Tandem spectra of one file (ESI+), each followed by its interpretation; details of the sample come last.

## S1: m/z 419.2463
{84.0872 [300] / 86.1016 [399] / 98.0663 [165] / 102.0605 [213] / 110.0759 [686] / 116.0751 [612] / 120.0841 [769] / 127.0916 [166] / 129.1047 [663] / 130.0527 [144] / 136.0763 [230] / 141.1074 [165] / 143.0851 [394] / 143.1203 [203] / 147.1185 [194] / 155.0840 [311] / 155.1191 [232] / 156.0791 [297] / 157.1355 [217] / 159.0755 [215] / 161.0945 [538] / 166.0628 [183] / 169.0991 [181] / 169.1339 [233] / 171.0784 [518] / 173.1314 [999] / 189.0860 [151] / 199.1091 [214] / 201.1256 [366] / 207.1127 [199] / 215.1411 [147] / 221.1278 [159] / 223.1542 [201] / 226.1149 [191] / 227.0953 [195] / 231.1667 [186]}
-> Tentative composition C18H35N4O7+. Retention 3.0 min.

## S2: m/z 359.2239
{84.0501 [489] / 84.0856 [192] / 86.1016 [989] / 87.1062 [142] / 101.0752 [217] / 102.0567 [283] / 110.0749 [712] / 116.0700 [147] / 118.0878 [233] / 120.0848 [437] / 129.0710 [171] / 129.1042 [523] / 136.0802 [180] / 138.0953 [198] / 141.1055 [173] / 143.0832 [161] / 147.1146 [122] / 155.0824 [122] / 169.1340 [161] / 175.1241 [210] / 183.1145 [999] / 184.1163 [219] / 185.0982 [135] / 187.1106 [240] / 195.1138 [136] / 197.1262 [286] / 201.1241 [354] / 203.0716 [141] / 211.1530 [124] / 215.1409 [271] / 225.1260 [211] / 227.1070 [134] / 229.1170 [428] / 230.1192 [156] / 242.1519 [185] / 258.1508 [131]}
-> Fragments with one fitting formula: 116.0700 C5H10NO2+. Formula: undetermined. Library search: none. Retention 3.0 min.

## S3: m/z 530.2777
{86.1009 [338] / 102.0591 [142] / 129.1045 [551] / 130.0881 [126] / 131.1202 [210] / 145.0981 [126] [C6H13N2O2+] / 147.1149 [194] / 169.0986 [170] / 169.1329 [138] [C9H17N2O+] / 171.0789 [158] [C10H9N3+•] / 173.0936 [224] / 173.1293 [304] [C8H17N2O2+] / 183.1144 [122] / 183.1517 [241] / 185.0911 [252] / 197.1263 [234] [C8H15N5O+•] / 199.0735 [125] [C11H9N3O+•] / 199.1092 [208] / 201.1231 [325] [C9H17N2O3+] / 203.1032 [377] [C8H15N2O4+] / 213.0883 [137] / 214.1552 [145] [C10H20N3O2+] / 215.1385 [198] [C10H19N2O3+] / 216.0998 [128] / 225.1219 [209] / 229.1545 [999] [C11H21N2O3+] / 230.1572 [126] / 231.0976 [323] [C9H15N2O5+] / 240.1352 [165] [C11H18N3O3+] / 242.1485 [216] / 244.1643 [212] [C11H22N3O3+] / 258.1425 [164] / 276.1551 [130] [C11H22N3O5+] / 301.1509 [122] / 342.1301 [478] [C14H20N3O7+] / 429.1554 [245]}
-> C23H40N5O9+; most likely C23H39N5O9 as [M+H]+. No structure assigned. This scan alone may not settle the call. Retention 3.0 min.

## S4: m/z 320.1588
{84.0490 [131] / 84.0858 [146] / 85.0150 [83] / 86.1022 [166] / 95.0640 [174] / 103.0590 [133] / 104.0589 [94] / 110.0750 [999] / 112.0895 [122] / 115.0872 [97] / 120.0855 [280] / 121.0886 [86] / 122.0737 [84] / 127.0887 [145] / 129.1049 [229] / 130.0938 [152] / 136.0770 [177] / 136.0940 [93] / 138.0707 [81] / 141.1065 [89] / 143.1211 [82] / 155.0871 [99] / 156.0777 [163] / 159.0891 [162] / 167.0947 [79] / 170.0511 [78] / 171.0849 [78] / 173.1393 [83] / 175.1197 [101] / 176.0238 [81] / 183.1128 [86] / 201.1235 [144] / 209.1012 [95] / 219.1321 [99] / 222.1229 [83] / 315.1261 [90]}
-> Fragments with one fitting formula: 173.1393 C7H17N4O+, 115.0872 C5H11N2O+. Formula: undetermined. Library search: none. Retention 3.0 min.

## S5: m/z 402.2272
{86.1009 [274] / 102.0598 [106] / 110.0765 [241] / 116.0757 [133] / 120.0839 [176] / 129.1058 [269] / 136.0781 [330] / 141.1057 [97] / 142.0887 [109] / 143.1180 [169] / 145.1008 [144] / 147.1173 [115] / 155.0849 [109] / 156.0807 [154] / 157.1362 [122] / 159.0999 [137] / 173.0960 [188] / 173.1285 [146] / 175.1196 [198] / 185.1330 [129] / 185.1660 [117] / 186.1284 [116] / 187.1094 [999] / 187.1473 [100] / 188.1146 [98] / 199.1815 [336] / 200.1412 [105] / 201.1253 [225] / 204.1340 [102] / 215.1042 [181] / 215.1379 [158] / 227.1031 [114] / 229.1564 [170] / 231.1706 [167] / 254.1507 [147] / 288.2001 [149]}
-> Fragments with one fitting formula: 156.0807 C11H10N+, 155.0849 C12H11+, 147.1173 C11H15+, 145.1008 C11H13+. Formula: undetermined. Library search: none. Retention 3.0 min.

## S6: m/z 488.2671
{86.1024 [147] / 102.0597 [74] / 110.0732 [149] / 120.0838 [128] / 129.0691 [102] [C10H9+] / 129.1043 [328] / 130.0522 [127] [C8H6N2+•] / 130.0895 [110] / 136.0767 [79] / 143.1204 [104] / 147.0786 [101] [C8H9N3+•] / 157.0992 [244] / 157.1351 [216] / 159.0782 [96] / 167.0829 [128] / 171.0787 [95] / 171.1140 [105] / 173.1275 [156] / 183.1145 [101] / 185.0927 [278] [C8H13N2O3+] / 185.1301 [210] / 187.0739 [122] [C10H9N3O+•] / 187.1436 [85] [C9H19N2O2+] / 195.0788 [74] / 197.1314 [136] [C15H17+] / 200.1380 [95] / 201.1236 [194] [C9H17N2O3+] / 209.0930 [78] [C10H13N2O3+] / 215.1390 [999] [C10H19N2O3+] / 216.1432 [143] / 227.1013 [78] / 228.1392 [83] [C15H18NO+] / 229.1189 [150] [C10H17N2O4+] / 240.0973 [99] [C10H14N3O4+] / 243.1355 [94] / 302.1725 [95]}
-> C21H38N5O8+; most likely C21H37N5O8 as [M+H]+. No structure assigned. This scan alone may not settle the call. Retention 3.1 min.

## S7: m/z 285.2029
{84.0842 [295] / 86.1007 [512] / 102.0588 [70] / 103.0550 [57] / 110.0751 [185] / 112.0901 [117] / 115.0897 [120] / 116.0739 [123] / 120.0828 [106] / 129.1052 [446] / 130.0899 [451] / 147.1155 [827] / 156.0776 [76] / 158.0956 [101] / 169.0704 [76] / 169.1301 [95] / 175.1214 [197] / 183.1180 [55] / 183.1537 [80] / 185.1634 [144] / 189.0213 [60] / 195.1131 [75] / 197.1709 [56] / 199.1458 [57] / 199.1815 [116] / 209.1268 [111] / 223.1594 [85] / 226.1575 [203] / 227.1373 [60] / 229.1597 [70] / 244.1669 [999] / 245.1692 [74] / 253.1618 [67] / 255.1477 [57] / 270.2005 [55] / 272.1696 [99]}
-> Formula: undetermined. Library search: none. Retention 3.1 min.

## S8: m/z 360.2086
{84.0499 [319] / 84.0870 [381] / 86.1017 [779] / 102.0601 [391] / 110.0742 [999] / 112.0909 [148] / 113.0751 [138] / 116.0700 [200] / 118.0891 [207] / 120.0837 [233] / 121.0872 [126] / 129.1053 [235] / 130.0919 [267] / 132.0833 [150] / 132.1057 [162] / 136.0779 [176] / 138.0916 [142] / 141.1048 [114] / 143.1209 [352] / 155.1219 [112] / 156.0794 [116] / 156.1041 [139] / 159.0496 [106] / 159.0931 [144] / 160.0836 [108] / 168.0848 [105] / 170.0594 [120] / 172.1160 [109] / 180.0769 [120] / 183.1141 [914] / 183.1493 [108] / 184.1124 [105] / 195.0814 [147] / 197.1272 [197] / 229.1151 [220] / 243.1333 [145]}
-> Tentative composition C16H30N3O6+. This scan alone may not settle the call. Some main peaks are unassigned, so the spectrum may be mixed. Retention 3.1 min.

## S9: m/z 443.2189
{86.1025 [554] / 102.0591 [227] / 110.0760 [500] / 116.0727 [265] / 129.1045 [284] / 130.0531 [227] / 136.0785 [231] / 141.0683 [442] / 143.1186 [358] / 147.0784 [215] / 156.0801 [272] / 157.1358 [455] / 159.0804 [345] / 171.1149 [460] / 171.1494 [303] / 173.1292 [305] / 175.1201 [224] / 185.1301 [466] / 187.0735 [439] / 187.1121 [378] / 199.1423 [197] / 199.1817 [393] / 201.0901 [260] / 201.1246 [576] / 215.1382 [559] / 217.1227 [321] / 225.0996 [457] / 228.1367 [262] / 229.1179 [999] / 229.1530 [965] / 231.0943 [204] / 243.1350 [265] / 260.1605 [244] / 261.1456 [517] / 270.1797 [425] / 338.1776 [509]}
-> Fragments with one fitting formula: 156.0801 C11H10N+, 143.1186 C7H15N2O+. Formula: undetermined. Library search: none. Retention 3.1 min.

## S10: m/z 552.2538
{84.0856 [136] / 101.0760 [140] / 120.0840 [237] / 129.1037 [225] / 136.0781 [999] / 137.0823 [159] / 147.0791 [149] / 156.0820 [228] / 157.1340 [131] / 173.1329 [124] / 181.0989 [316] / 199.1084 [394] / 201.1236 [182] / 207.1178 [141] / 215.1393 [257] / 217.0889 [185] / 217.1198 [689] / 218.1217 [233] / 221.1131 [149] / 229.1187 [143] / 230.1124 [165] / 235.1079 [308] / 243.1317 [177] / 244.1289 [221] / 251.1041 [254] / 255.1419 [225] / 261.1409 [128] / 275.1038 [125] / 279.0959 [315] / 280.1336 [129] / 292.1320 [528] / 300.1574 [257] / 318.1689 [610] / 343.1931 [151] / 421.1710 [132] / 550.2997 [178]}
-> Fragments with one fitting formula: 173.1329 C13H17+, 157.1340 C8H17N2O+. Formula: undetermined. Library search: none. Retention 3.1 min.

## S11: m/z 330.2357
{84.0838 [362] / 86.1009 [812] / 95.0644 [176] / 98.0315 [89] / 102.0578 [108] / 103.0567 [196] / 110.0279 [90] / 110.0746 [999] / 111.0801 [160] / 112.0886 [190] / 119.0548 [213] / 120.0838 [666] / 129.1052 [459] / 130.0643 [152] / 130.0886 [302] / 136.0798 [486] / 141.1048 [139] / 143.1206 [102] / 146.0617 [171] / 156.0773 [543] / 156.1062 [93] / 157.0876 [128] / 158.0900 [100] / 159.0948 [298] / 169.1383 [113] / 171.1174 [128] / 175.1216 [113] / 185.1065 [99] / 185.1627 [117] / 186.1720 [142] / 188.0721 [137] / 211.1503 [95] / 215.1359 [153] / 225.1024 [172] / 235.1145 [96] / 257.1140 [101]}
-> Tentative composition C16H32N3O4+. The call may need more than this one scan. Some main peaks are unassigned, so the spectrum may be mixed. Retention 3.1 min.

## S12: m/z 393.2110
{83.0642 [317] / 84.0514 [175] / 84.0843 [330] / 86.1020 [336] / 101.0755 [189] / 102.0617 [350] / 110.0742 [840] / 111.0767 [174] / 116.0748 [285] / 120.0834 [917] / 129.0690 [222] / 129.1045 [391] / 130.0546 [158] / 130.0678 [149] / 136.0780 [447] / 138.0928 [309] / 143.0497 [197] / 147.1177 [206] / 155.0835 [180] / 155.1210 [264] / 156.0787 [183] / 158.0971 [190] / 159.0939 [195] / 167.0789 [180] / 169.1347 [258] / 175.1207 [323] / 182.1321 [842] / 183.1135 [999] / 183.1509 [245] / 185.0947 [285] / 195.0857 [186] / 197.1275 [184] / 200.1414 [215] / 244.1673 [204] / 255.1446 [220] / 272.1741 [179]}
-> Fragments with one fitting formula: 158.0971 C11H12N+, 147.1177 C11H15+, 129.0690 C10H9+. Formula: undetermined. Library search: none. Retention 3.1 min.

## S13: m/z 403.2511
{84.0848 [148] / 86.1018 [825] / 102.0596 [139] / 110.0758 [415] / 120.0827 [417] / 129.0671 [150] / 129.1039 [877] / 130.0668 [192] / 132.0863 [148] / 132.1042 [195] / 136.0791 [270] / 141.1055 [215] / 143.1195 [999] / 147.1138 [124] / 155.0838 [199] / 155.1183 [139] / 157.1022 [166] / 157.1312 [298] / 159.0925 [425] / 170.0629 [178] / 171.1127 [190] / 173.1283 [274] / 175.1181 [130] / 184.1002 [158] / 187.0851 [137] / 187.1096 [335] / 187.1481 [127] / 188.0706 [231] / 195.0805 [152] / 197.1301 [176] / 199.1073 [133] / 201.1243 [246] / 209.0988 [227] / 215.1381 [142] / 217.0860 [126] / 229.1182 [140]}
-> Tentative composition C18H35N4O6+. This scan alone may not settle the call. Some main peaks are unassigned, so the spectrum may be mixed. Retention 3.1 min.

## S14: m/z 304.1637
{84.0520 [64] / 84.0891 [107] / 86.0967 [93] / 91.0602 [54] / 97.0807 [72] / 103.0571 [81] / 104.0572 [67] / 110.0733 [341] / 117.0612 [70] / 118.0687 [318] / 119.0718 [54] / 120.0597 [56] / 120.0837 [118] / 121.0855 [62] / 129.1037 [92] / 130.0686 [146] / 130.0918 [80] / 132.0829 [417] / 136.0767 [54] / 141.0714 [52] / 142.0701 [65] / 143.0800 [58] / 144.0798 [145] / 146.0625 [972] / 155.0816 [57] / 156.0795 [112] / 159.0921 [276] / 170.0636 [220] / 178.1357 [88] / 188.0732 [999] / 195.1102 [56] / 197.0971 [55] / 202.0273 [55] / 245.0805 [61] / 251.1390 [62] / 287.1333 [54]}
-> Tentative composition C16H22N3O3+. Some main peaks are unassigned, so the spectrum may be mixed. Retention 3.1 min.

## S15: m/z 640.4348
{141.1048 [60] / 143.1207 [61] / 147.1156 [45] / 158.0943 [41] / 169.0985 [147] / 171.1145 [295] / 183.1516 [45] / 186.0897 [63] / 197.0925 [53] [C9H13N2O3+] / 199.1819 [93] / 214.1192 [233] [C9H16N3O3+] / 217.1176 [50] [C9H17N2O4+] / 226.1560 [47] [C11H20N3O2+] / 227.1738 [80] / 232.1408 [41] [C8H18N5O3+] / 239.1741 [62] / 244.1654 [680] [C11H22N3O3+] / 245.1127 [378] [C10H17N2O5+] / 245.1685 [79] / 246.1147 [40] / 284.1956 [526] / 285.1544 [47] / 285.1988 [90] / 298.2099 [47] [C10H28N5O5+] / 301.1130 [41] / 311.1715 [50] [C14H23N4O4+] / 316.1124 [40] / 342.1642 [999] / 343.1685 [195] / 357.2474 [92] [C12H33N6O6+] / 383.1541 [48] / 397.2758 [56] [C15H37N6O6+] / 413.2019 [127] [C18H29N4O7+] / 416.2599 [46] [C17H34N7O5+] / 430.1557 [48] / 640.4370 [278] [C31H58N7O7+ precursor]}
-> Tentative composition C31H58N7O7+. Retention 3.2 min.

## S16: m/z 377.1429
{84.0515 [30] / 84.0867 [68] / 86.1020 [66] / 102.0583 [25] / 110.0743 [99] / 112.0915 [28] / 120.0842 [75] / 129.1044 [121] / 130.0665 [31] / 136.0783 [48] / 141.1018 [48] [C7H13N2O+] / 147.1179 [38] / 159.0920 [28] / 166.0890 [28] / 172.0884 [321] [C12H12O+•] / 173.0878 [32] / 183.1484 [44] / 185.1669 [28] / 187.1063 [34] / 190.1004 [31] / 198.0666 [94] [C11H8N3O+] / 199.1094 [47] / 200.0785 [111] [C8H12N2O4+•] / 200.1280 [37] / 213.0853 [27] / 214.0973 [32] / 216.0780 [230] / 217.0766 [37] / 218.0904 [30] / 223.1514 [26] / 226.1555 [26] / 235.1208 [28] / 243.0872 [999] / 244.0911 [135] / 359.1286 [30] / 377.1426 [68] [C17H21N4O6+ precursor]}
-> [M+H]+ of C17H20N4O6, probably Riboflavin, Cc1cc2nc3c(=O)[nH]c(=O)nc-3n(CC(O)C(O)C(O)CO)c2cc1C. Retention 3.2 min.
Candidates for C17H20N4O6 [M+H]+, with the chance of each: 89% Riboflavin, Cc1cc2nc3c(=O)[nH]c(=O)nc-3n(CC(O)C(O)C(O)CO)c2cc1C; 11% other

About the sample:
Sample origin: Mus musculus
Instrument: maXis 4G
Preparation in this study: Samples extracted with methanol-water (7:3) with sulfadimethoxine internal standard; reverse phase C18 LC-MS on a maXis qTOF, positive electrospray.
Treatment: PLT bile acid gavage
Material: duodenum
Extract: methanol-water (7:3)
Title: Bile acids gavage experiment
